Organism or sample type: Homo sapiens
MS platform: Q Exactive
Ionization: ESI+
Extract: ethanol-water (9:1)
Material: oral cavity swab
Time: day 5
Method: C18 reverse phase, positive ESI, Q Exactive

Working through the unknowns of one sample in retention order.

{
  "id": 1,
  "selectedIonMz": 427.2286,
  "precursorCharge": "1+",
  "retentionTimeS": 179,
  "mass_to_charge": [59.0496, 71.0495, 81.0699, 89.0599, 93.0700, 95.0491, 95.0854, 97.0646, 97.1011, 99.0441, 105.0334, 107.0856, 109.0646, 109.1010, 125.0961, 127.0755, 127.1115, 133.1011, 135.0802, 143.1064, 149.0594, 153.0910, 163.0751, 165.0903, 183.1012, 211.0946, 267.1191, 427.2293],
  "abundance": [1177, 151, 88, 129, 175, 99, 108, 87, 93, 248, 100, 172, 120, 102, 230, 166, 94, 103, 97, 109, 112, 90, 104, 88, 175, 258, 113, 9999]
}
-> C20H36NaO8+; most likely C20H36O8 as [M+Na]+. No structure assigned. Confidence 0.87.
Peak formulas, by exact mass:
59.0496 C3H7O+
71.0495 C4H7O+
81.0699 C6H9+
89.0599 C4H9O2+
93.0700 C7H9+
95.0491 C6H7O+
95.0854 C7H11+
97.0646 C6H9O+
97.1011 C7H13+
99.0441 C5H7O2+
105.0334 C7H5O+
107.0856 C8H11+
109.0646 C7H9O+
109.1010 C8H13+
125.0961 C8H13O+
127.0755 C7H11O2+
127.1115 C8H15O+
133.1011 C10H13+
135.0802 C9H11O+
143.1064 C8H15O2+
149.0594 C9H9O2+
153.0910 C9H13O2+
163.0751 C10H11O2+
165.0903 C10H13O2+
183.1012 C10H15O3+
211.0946 C9H16NaO4+
267.1191 C12H20NaO5+ (loss of C8H16O3)
427.2293 precursor

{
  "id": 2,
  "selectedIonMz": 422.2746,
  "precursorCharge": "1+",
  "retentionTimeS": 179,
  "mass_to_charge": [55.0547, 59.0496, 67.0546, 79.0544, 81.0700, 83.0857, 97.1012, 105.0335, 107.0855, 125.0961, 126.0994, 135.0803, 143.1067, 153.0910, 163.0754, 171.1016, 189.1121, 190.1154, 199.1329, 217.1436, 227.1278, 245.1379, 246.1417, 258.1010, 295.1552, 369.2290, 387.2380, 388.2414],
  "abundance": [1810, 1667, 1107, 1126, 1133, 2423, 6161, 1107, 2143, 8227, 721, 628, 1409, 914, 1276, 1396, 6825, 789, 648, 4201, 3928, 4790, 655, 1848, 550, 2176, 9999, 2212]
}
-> Tentative composition C20H40NO8+.
Peak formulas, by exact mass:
55.0547 C4H7+
59.0496 C3H7O+
67.0546 C5H7+
79.0544 C6H7+
81.0700 C6H9+
83.0857 C6H11+
97.1012 C7H13+
105.0335 C7H5O+
107.0855 C8H11+
125.0961 C8H13O+
135.0803 C9H11O+
143.1067 C8H15O2+
153.0910 C9H13O2+
163.0754 C10H11O2+
171.1016 C9H15O3+
189.1121 C9H17O4+
199.1329 C11H19O3+
217.1436 C11H21O4+
227.1278 C12H19O4+ (loss of C8H21NO4)
245.1379 C12H21O5+ (loss of C8H19NO3)
369.2290 C20H33O6+ (loss of 2 H2O + NH3)
387.2380 C20H35O7+ (loss of H2O + NH3)

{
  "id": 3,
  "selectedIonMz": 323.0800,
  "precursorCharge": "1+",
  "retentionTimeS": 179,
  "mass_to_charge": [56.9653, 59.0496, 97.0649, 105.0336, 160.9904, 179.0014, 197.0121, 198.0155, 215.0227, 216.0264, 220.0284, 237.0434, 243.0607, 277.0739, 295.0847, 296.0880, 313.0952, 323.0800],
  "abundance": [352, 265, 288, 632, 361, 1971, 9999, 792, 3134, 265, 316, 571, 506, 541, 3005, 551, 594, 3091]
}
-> Reads as metal adduct ion. A better scan would help confirm this. Confidence 0.68.

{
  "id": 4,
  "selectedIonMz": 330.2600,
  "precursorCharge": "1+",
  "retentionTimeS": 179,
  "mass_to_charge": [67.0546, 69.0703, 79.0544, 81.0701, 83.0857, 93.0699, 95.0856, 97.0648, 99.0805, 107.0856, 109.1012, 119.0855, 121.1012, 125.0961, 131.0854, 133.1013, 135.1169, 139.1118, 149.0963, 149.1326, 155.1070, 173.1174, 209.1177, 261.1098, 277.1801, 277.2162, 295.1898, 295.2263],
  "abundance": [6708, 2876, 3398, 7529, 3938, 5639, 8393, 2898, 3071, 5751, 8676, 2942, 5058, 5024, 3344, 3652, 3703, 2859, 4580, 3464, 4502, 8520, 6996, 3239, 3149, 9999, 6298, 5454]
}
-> By mass alone: 121.1012 C9H13+, 119.0855 C9H11+, 109.1012 C8H13+, 107.0856 C8H11+, 95.0856 C7H11+, 93.0699 C7H9+, 83.0857 C6H11+, 81.0701 C6H9+, 79.0544 C6H7+, 69.0703 C5H9+, 67.0546 C5H7+.

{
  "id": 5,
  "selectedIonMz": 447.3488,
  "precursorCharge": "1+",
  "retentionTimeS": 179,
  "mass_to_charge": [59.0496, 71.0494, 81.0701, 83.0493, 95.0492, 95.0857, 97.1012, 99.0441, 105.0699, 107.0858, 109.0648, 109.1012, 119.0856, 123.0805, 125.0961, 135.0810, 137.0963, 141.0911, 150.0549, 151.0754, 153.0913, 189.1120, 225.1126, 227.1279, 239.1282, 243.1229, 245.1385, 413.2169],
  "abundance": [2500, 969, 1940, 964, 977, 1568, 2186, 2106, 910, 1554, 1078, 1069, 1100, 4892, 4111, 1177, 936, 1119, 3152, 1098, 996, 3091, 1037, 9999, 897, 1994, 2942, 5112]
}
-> By mass alone: 135.0810 C9H11O+, 119.0856 C9H11+, 109.1012 C8H13+, 107.0858 C8H11+, 105.0699 C8H9+, 97.1012 C7H13+, 95.0857 C7H11+, 81.0701 C6H9+, 59.0496 C3H7O+.

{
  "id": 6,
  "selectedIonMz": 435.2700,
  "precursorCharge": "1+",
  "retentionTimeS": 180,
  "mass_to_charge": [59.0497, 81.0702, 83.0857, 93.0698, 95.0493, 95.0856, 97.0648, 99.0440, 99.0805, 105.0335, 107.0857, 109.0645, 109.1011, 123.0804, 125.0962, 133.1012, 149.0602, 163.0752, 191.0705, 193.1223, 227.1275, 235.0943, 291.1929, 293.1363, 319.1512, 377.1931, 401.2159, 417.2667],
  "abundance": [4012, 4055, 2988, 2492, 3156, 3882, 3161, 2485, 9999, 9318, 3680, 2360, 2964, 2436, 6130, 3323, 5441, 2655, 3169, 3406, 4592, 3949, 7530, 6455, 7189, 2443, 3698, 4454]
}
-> By mass alone: 133.1012 C10H13+, 109.1011 C8H13+, 107.0857 C8H11+, 95.0856 C7H11+, 93.0698 C7H9+, 83.0857 C6H11+, 81.0702 C6H9+, 59.0497 C3H7O+. Candidate ion formulas, none certain: C20H39N2O8+ (86% of fragment height).

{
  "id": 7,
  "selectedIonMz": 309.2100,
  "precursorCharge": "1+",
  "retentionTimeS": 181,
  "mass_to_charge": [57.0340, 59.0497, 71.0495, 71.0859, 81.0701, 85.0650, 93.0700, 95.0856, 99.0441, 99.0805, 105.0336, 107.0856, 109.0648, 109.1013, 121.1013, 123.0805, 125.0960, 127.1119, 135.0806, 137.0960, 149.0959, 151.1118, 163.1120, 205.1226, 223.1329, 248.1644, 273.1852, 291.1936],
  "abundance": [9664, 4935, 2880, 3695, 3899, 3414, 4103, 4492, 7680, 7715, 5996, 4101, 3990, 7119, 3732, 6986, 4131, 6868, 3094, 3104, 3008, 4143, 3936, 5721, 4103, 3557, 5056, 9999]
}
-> By mass alone: 121.1013 C9H13+, 109.1013 C8H13+, 107.0856 C8H11+, 95.0856 C7H11+, 93.0700 C7H9+, 81.0701 C6H9+, 71.0859 C5H11+, 71.0495 C4H7O+, 59.0497 C3H7O+, 57.0340 C3H5O+.

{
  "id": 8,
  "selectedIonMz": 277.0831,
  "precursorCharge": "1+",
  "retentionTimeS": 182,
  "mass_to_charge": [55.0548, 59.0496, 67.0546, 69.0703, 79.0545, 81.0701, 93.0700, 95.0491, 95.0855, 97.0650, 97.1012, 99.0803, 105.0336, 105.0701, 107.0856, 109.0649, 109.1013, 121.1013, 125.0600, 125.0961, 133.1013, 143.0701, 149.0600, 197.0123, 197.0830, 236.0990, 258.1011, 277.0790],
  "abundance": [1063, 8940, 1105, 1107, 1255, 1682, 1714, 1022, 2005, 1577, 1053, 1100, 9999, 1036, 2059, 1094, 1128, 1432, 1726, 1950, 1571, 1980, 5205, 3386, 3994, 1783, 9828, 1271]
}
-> Tentative composition C13H18KO4+. This ion alone may not settle the call. Confidence 0.61.
Peak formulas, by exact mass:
55.0548 C4H7+
59.0496 C3H7O+
67.0546 C5H7+
69.0703 C5H9+
79.0545 C6H7+ (loss of C7H11KO4)
81.0701 C6H9+ (loss of C7H9KO4)
93.0700 C7H9+ (loss of C6H9KO4)
95.0491 C6H7O+ (loss of C7H11KO3)
95.0855 C7H11+ (loss of C6H7KO4)
97.0650 C6H9O+ (loss of C7H9KO3)
97.1012 C7H13+ (loss of C6H5KO4)
99.0803 C6H11O+ (loss of C7H7KO3)
105.0336 C7H5O+ (loss of C6H13KO3)
105.0701 C8H9+ (loss of C5H9KO4)
107.0856 C8H11+ (loss of C5H7KO4)
109.0649 C7H9O+ (loss of C6H9KO3)
109.1013 C8H13+ (loss of C5H5KO4)
121.1013 C9H13+ (loss of C4H5KO4)
125.0600 C7H9O2+ (loss of C6H9KO2)
125.0961 C8H13O+ (loss of C5H5KO3)
133.1013 C10H13+ (loss of C3H5KO4)
143.0701 C7H11O3+ (loss of C6H7KO)
149.0600 C9H9O2+ (loss of C4H9KO2)

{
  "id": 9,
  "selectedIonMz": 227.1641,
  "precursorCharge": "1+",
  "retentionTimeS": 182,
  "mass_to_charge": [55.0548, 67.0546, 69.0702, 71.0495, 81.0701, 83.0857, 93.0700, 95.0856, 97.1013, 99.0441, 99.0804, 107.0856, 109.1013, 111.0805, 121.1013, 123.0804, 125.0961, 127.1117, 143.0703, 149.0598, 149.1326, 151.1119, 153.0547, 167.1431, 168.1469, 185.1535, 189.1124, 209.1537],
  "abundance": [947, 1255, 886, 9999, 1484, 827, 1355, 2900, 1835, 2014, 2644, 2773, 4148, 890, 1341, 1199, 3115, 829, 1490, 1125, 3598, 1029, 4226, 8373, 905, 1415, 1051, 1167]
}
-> C13H23O3+; most likely C13H22O3 as [M+H]+. No structure assigned. Confidence 0.79.
Peak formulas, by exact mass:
55.0548 C4H7+ (loss of C9H16O3)
67.0546 C5H7+ (loss of C8H16O3)
69.0702 C5H9+ (loss of C8H14O3)
71.0495 C4H7O+ (loss of C9H16O2)
81.0701 C6H9+ (loss of C7H14O3)
83.0857 C6H11+ (loss of C7H12O3)
93.0700 C7H9+ (loss of C6H14O3)
95.0856 C7H11+ (loss of C6H12O3)
97.1013 C7H13+ (loss of C6H10O3)
99.0441 C5H7O2+ (loss of C8H16O)
99.0804 C6H11O+ (loss of C7H12O2)
107.0856 C8H11+ (loss of C5H12O3)
109.1013 C8H13+ (loss of C5H10O3)
111.0805 C7H11O+ (loss of C6H12O2)
121.1013 C9H13+ (loss of C4H10O3)
123.0804 C8H11O+ (loss of C5H12O2)
125.0961 C8H13O+ (loss of C5H10O2)
127.1117 C8H15O+ (loss of C5H8O2)
143.0703 C7H11O3+ (loss of C6H12)
149.1326 C11H17+ (loss of C2H6O3)
151.1119 C10H15O+ (loss of C3H8O2)
167.1431 C11H19O+ (loss of C2H4O2)
185.1535 C11H21O2+ (loss of C2H2O)
209.1537 C13H21O2+ (loss of H2O)

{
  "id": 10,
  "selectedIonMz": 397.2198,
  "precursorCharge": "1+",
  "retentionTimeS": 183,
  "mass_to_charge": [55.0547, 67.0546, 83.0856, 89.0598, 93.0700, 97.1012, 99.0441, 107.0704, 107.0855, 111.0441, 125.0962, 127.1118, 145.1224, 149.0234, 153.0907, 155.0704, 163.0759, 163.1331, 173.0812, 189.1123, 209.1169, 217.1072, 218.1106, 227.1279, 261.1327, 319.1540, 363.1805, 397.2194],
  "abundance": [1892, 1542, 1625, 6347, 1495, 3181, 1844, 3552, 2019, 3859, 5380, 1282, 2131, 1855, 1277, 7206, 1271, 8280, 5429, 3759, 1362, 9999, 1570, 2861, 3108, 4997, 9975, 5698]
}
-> By mass alone: 163.1331 C8H19O3+, 107.0855 C8H11+, 107.0704 C4H11O3+, 97.1012 C7H13+, 93.0700 C7H9+, 89.0598 C4H9O2+, 83.0856 C6H11+, 67.0546 C5H7+, 55.0547 C4H7+. Commonly read as 89.0598 (polyethylene glycol unit), though other structures fit. Candidate ion formulas, none certain: C21H33O7+ (100% of fragment height).

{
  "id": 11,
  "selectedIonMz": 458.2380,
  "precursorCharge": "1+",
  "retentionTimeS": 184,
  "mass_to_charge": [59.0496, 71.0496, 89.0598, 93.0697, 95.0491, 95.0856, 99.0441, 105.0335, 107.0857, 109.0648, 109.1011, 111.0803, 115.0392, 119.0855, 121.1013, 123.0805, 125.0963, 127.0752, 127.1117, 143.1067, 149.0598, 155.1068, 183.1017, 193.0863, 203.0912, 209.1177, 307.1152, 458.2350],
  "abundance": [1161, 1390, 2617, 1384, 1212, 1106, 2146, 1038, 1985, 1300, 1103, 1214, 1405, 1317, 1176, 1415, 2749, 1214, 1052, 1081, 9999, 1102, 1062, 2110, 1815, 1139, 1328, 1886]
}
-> C22H36NO9+; most likely C22H32O9 as [M+NH4]+. No structure assigned. Confidence 0.88.
Peak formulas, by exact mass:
59.0496 C3H7O+
71.0496 C4H7O+
89.0598 C4H9O2+
93.0697 C7H9+
95.0491 C6H7O+
95.0856 C7H11+
99.0441 C5H7O2+
105.0335 C7H5O+
107.0857 C8H11+
109.0648 C7H9O+
109.1011 C8H13+
111.0803 C7H11O+
115.0392 C5H7O3+
119.0855 C9H11+
121.1013 C9H13+
123.0805 C8H11O+
125.0963 C8H13O+
127.0752 C7H11O2+
127.1117 C8H15O+
143.1067 C8H15O2+
149.0598 C9H9O2+
155.1068 C9H15O2+
183.1017 C10H15O3+
193.0863 C11H13O3+
203.0912 C9H15O5+
209.1177 C12H17O3+
458.2350 precursor

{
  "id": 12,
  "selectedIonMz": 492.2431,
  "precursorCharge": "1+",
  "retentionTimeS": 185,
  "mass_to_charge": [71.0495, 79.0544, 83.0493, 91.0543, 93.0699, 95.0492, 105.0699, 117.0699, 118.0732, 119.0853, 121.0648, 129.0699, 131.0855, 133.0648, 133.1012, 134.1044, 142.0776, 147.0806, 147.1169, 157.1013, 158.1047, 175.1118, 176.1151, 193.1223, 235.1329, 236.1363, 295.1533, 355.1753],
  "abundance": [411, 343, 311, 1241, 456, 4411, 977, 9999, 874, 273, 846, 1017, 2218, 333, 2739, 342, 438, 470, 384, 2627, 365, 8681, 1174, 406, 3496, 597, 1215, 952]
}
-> C22H38NO11+; most likely C22H34O11 as [M+NH4]+. No structure assigned. Confidence 0.88.
Peak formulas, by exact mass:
71.0495 C4H7O+
91.0543 C7H7+
93.0699 C7H9+
95.0492 C6H7O+
105.0699 C8H9+
117.0699 C9H9+
121.0648 C8H9O+
129.0699 C10H9+
131.0855 C10H11+
133.1012 C10H13+
147.0806 C10H11O+
157.1013 C12H13+
175.1118 C12H15O+
193.1223 C12H17O2+
235.1329 C14H19O3+
295.1533 C16H23O5+ (loss of C6H15NO6)
355.1753 C18H27O7+ (loss of C4H11NO4)

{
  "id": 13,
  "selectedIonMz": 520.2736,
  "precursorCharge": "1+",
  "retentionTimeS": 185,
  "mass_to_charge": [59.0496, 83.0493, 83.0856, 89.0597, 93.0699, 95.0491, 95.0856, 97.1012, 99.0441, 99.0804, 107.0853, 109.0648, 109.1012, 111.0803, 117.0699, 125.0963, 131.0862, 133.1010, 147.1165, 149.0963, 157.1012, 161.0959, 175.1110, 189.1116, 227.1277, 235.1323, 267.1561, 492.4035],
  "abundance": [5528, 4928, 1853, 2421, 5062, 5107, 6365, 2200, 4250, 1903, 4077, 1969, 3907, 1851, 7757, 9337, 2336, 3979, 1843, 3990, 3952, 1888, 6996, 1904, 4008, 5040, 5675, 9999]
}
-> By mass alone: 157.1012 C12H13+, 147.1165 C11H15+, 133.1010 C10H13+, 131.0862 C10H11+, 117.0699 C9H9+, 109.1012 C8H13+, 107.0853 C8H11+, 97.1012 C7H13+, 95.0856 C7H11+, 93.0699 C7H9+, 89.0597 C4H9O2+, 83.0856 C6H11+, 59.0496 C3H7O+. Commonly read as 89.0597 (polyethylene glycol unit), though other structures fit.

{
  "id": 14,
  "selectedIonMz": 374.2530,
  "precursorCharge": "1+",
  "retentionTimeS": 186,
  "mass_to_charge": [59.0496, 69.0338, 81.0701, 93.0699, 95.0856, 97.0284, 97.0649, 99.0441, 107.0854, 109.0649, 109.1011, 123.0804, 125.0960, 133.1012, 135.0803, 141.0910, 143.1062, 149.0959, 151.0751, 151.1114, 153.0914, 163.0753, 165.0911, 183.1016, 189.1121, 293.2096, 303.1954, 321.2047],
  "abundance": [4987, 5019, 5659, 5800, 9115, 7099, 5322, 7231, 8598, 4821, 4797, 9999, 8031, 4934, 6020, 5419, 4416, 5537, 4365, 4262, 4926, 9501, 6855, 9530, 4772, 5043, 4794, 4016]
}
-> C19H36NO6+; most likely C19H32O6 as [M+NH4]+. No structure assigned. A better scan would help confirm this. Confidence 0.91.
Peak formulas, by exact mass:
59.0496 C3H7O+
69.0338 C4H5O+
81.0701 C6H9+
93.0699 C7H9+
95.0856 C7H11+
97.0284 C5H5O2+
97.0649 C6H9O+
99.0441 C5H7O2+
107.0854 C8H11+
109.0649 C7H9O+
109.1011 C8H13+
123.0804 C8H11O+
125.0960 C8H13O+
133.1012 C10H13+
135.0803 C9H11O+
141.0910 C8H13O2+
143.1062 C8H15O2+
149.0959 C10H13O+
151.0751 C9H11O2+
151.1114 C10H15O+
153.0914 C9H13O2+
163.0753 C10H11O2+
165.0911 C10H13O2+
183.1016 C10H15O3+ (loss of C9H21NO3)
189.1121 C9H17O4+ (loss of C10H19NO2)
293.2096 C18H29O3+ (loss of CH7NO3)
303.1954 C19H27O3+ (loss of H9NO3)
321.2047 C19H29O4+ (loss of 2 H2O + NH3)

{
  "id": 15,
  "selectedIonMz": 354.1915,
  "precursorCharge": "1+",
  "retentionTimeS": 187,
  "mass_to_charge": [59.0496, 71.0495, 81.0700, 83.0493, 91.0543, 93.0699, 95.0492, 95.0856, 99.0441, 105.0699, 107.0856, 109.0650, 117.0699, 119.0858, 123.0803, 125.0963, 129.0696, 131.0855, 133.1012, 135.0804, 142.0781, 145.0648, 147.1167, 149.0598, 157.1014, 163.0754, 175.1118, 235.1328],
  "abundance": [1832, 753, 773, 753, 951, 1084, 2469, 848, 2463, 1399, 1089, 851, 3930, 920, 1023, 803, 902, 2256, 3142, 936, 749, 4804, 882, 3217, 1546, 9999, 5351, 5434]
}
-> Tentative composition C16H29NNaO6+. This ion alone may not settle the call. Confidence 0.66.
Peak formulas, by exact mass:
59.0496 C3H7O+
71.0495 C4H7O+
81.0700 C6H9+
83.0493 C5H7O+
91.0543 C7H7+
93.0699 C7H9+
95.0492 C6H7O+
95.0856 C7H11+
99.0441 C5H7O2+
105.0699 C8H9+
107.0856 C8H11+
109.0650 C7H9O+
117.0699 C9H9+
119.0858 C9H11+
123.0803 C8H11O+
125.0963 C8H13O+
129.0696 C10H9+
131.0855 C10H11+
133.1012 C10H13+
135.0804 C9H11O+
145.0648 C10H9O+
147.1167 C11H15+
149.0598 C9H9O2+
157.1014 C12H13+ (loss of C4H16NNaO6)
163.0754 C10H11O2+ (loss of C6H18NNaO4)
175.1118 C12H15O+ (loss of C4H14NNaO5)
235.1328 C14H19O3+ (loss of C2H10NNaO3)
